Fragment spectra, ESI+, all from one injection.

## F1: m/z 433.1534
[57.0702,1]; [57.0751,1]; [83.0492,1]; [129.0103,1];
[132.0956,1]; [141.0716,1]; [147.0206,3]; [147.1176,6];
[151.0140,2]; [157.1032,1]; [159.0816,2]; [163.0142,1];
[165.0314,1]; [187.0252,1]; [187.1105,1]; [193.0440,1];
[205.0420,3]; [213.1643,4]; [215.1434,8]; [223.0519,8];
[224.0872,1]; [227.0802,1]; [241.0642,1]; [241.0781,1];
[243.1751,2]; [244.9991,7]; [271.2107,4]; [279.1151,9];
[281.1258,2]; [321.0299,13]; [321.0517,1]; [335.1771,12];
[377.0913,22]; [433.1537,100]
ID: Neutral losses: C4H8 to 377.0913, H3PO4 to 335.1771. Low-mass fragments fit 147.1176 C11H15+. Formula candidates: C24H27NaO4P+, score 0.08. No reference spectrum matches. Elutes at 127 s.

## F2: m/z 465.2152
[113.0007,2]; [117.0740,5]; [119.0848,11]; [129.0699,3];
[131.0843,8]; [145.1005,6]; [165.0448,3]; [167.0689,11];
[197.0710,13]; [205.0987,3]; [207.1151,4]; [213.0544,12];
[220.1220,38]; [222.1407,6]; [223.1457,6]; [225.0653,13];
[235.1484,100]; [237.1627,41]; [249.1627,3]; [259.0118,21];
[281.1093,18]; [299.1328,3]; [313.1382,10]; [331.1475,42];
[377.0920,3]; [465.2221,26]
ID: Low-mass fragments fit 145.1005 C11H13+, 119.0848 C9H11+. Formula: undetermined. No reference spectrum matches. Elutes at 115 s.

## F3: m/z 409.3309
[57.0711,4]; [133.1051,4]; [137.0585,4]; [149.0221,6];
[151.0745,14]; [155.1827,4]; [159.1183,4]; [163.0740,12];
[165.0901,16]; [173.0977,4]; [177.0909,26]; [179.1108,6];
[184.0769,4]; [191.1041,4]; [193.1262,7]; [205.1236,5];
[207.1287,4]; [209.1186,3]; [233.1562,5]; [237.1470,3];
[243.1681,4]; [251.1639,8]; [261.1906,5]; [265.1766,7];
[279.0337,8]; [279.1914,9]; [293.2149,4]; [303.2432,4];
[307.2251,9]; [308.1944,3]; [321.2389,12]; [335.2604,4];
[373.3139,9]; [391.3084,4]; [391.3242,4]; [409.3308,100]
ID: Tentative composition C25H45O4+. This scan alone may not settle the call. Elutes at 120 s.

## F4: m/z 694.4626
[125.0001,1]; [184.0729,25] <C5H15NO4P+>; [407.2594,1]; [433.1581,2];
[531.2833,1]; [579.5294,18]; [588.2916,3]; [632.2916,1];
[633.4232,1]; [634.3783,2]; [634.4188,1]; [634.4429,5] <C33H65NO8P+ (loss of C2H4O2)>;
[634.4725,1]; [694.4632,100] <precursor>
ID: Tentative composition C35H69NO10P+. Elutes at 127 s.

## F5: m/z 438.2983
[84.0848,1]; [133.0837,3]; [149.0206,3]; [155.0133,1];
[239.1461,6]; [256.9657,1]; [257.9620,3]; [266.2828,34] <C18H36N+>;
[284.2932,17] <C18H38NO+>; [319.1942,17]; [320.1985,2]; [337.1664,1];
[337.2005,2]; [364.2575,3]; [378.2307,7]; [385.2660,2];
[395.2527,3]; [403.3088,1]; [420.2869,17] <C21H43NO5P+ (loss of H2O)>; [421.2505,2];
[421.3538,6]; [438.2962,100] <precursor>
ID: Probably LPE O-16:1, C21H44NO6P, as [M+H]+. This scan alone may not settle the call. Elutes at 123 s.

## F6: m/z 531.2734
[119.0863,58] <C9H11+>; [133.0649,13] <C9H9O+>; [235.1492,3] <C18H19+>; [237.1663,1];
[243.1020,2]; [263.1277,4] <C15H19O4+>; [307.1200,4]; [397.2017,8] <C24H29O5+>;
[411.1799,6] <C24H27O6+>; [531.2742,100] <precursor>
ID: Tentative composition C33H39O6+. Another ion of the same compound would help confirm this. Elutes at 128 s.

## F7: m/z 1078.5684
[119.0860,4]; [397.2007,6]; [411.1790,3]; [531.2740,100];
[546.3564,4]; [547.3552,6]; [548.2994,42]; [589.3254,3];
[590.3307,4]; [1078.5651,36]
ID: Tentative composition C66H80NO12+. Another ion of the same compound would help confirm this. Much of the strong signal is not assigned to this ion. Elutes at 132 s.

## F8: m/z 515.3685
[245.1448,2]; [247.1689,23] <C16H23O2+>; [265.1781,28] <C14H26NaO3+>; [273.1807,22];
[291.1905,8]; [291.2018,2]; [293.2079,2] <C16H30NaO3+>; [395.2150,1];
[411.1619,2]; [411.1809,5]; [429.2001,1]; [453.1847,5];
[453.2108,2]; [455.1788,1]; [455.1939,2]; [455.2390,2];
[455.3113,2] <C27H44NaO4+ (loss of C3H8O)>; [456.2951,1]; [515.3703,100] <precursor>
ID: Tentative composition C30H52NaO5+. This scan alone may not settle the call. Elutes at 139 s.

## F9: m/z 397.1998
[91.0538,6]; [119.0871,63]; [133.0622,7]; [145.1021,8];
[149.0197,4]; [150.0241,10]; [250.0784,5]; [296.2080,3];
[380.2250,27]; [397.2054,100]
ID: Low-mass fragments fit 145.1021 C11H13+, 91.0538 C7H7+. Formula: undetermined. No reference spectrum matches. Elutes at 130 s.

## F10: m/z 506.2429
[147.0204,9] <C5H8O3P+>; [175.0153,3]; [215.1423,3]; [223.0516,6] <C11H12O3P+>;
[241.0629,2]; [271.2046,5] <C19H27O+>; [279.1132,7]; [321.0289,42] <C11H15O7P2+>;
[335.1770,14]; [377.0917,100] <C15H23O7P2+>; [433.1535,98] <C19H31O7P2+ (loss of C4H11N)>; [489.2173,74] <C23H39O7P2+ (loss of NH3)>;
[506.2441,16] <precursor>
ID: C23H42NO7P2+; most likely C23H38O7P2 as [M+NH4]+. No structure assigned. Elutes at 128 s.
Ranked candidates for C23H38O7P2 [M+NH4]+: CC(C)(C)c1cc(C(C)(C)C)c(OP2OCC3(CO2)COP(=O)(O)OC3)c(C(C)(C)C)c1 (in silico), p=0.18; not listed, p=0.82

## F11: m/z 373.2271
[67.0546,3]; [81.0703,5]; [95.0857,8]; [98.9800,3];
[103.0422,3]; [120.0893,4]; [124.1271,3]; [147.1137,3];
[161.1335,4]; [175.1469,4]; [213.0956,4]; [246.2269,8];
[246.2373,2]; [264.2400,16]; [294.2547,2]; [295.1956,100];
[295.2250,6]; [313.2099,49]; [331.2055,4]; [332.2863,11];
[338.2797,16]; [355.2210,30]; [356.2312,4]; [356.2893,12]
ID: Low-mass fragments fit 95.0857 C7H11+, 81.0703 C6H9+. Formula: undetermined. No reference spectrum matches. Elutes at 138 s.

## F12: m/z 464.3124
[67.0566,1]; [110.0885,1]; [155.0111,6] <C3H8O5P+>; [171.1402,4];
[223.0652,1]; [225.0420,1]; [292.3020,36] <C20H38N+>; [303.1736,1] <C15H28O4P+>;
[310.3059,19]; [310.3302,3]; [345.2076,2]; [383.3245,2];
[390.2893,7]; [401.3375,5]; [404.1733,2]; [429.2518,2];
[429.3350,11]; [429.3710,2]; [446.3047,12] <C23H45NO5P+ (loss of H2O)>; [446.3224,2];
[447.3583,2]; [464.3158,100] <precursor>
ID: A weak lead: LPE O-18:2, C23H46NO6P, [M+H]+. This scan alone may not settle the call. Elutes at 133 s.

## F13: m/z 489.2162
[147.0203,10] <C5H8O3P+>; [165.0341,4]; [175.0154,4]; [223.0526,2];
[241.0621,5] <C11H14O4P+>; [244.9990,6]; [279.1039,2]; [321.0280,42] <C11H15O7P2+>;
[335.1744,2]; [369.2050,3]; [377.0918,84] <C15H23O7P2+>; [433.1520,100] <C19H31O7P2+ (loss of C4H8)>;
[489.2198,57] <precursor>
ID: Tentative composition C23H39O7P2+. Another ion of the same compound would help confirm this. Elutes at 128 s.

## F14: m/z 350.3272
[57.0725,6]; [71.0870,6]; [85.1019,4]; [89.0606,12];
[99.1177,2]; [127.1485,2]; [133.0862,9]; [151.0961,47] <C6H15O4+>;
[333.3000,100] <C19H41O4+ (loss of NH3)>; [350.3246,25] <precursor>
ID: Tentatively 2-[2-(2-tridecoxyethoxy)ethoxy]ethanol, CCCCCCCCCCCCCOCCOCCOCCO or a related isomer (C19H40O4, [M+NH4]+). Elutes at 123 s.
Ranked candidates for C19H40O4 [M+NH4]+: 2-[2-(2-tridecoxyethoxy)ethoxy]ethanol, CCCCCCCCCCCCCOCCOCCOCCO, p=0.35; 2-[2-[2-(11-methyldodecoxy)ethoxy]ethoxy]ethanol, CC(C)CCCCCCCCCCOCCOCCOCCO, p=0.05; not listed, p=0.60

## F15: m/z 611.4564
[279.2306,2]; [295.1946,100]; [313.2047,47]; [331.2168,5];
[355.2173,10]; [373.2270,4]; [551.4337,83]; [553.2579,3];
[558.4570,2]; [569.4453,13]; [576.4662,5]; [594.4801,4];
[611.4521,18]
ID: Neutral losses: C2H2O to 569.4453, C2H4O2 to 551.4337. Formula candidates: C41H59N2O2+, score 0.16. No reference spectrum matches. Elutes at 134 s.

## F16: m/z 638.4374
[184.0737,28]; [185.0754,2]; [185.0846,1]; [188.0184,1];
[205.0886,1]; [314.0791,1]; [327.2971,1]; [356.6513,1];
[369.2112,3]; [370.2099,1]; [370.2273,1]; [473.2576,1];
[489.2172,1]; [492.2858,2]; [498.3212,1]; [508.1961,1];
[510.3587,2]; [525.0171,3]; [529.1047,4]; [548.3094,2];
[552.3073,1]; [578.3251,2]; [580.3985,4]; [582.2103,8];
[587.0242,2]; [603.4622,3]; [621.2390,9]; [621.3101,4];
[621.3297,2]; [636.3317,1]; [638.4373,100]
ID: A weak lead: PS O-26:0, C32H64NO9P, [M+H]+. Elutes at 122 s.

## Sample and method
Source: Homo sapiens
Sample: time: visit 1; clinical group: metabolic syndrome; material: plasma
Title: Metabolomics Workbench ST000663 - GNPS - Metabolic Syndrome Plasma Lipidomics
Tags: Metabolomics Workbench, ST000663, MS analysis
